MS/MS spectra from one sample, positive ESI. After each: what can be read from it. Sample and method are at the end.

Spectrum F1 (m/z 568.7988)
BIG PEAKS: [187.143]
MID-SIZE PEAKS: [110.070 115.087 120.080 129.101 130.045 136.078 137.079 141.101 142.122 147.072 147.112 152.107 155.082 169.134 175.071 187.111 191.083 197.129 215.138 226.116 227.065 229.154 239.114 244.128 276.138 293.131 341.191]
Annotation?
Small ions: 169.134 C9H17N2O+, 152.107 C9H14NO+, 147.112 C6H15N2O2+. Observed at 3.7 min.

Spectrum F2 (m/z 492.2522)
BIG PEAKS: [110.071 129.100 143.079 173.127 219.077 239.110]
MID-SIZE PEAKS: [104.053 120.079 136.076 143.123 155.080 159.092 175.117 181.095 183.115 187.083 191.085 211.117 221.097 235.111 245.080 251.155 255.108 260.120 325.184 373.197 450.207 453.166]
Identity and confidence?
Neutral losses: C3H6 to 450.207. Small ions: 136.076 C8H10NO+. Observed at 4.2 min.

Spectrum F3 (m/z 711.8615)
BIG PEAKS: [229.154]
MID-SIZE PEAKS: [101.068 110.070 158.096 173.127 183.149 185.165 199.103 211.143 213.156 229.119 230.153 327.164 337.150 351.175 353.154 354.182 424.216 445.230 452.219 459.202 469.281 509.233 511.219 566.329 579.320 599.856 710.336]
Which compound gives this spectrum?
Small ions: 158.096 C11H12N+, 110.070 C5H8N3+. Observed at 4.0 min.

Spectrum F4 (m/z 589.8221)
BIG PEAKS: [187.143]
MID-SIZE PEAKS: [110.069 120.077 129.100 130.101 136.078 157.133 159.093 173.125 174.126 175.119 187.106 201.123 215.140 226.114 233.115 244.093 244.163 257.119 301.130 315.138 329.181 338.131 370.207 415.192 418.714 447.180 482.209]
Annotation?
Unknown. Observed at 4.0 min.

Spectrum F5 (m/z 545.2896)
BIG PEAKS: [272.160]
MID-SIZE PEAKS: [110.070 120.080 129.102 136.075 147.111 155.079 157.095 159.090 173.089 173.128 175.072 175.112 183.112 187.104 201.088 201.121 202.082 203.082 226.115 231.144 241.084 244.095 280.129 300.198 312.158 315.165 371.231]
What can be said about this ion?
Unassigned. Observed at 3.0 min.

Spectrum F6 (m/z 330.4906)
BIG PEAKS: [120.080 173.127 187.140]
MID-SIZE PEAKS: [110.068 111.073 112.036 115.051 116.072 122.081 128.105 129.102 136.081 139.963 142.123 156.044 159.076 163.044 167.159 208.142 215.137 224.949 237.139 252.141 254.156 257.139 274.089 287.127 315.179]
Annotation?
Small ions: 122.081 C4H12NO3+. Observed at 2.5 min.

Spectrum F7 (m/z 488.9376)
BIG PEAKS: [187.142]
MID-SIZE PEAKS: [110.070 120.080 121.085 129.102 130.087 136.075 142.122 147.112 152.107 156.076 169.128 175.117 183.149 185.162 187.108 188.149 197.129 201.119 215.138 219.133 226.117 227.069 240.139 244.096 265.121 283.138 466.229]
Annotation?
Small ions: 152.107 C9H14NO+, 147.112 C6H15N2O2+, 130.087 C6H12NO2+, 121.085 C5H13O3+, 110.070 C5H8N3+. Observed at 3.7 min.

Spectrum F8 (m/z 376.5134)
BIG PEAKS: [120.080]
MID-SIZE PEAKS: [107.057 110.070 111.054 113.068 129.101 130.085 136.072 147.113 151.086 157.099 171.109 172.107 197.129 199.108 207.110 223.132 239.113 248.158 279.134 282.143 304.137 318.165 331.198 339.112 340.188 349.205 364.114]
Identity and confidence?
Small ions: 172.107 C7H14N3O2+. Observed at 2.1 min.

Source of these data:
Organism or sample type: Mus musculus
Mass spectrometer: maXis
Study design: Control mouse dataset with aqueous (A) and organic (B) extraction fractions of numbered samples, plus chow, stool, control and QC samples. Runs are triplicate injections of each sample.
Preparation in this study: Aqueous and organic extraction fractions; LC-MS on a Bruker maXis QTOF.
Extract: aqueous
Dataset: Mouse dataset
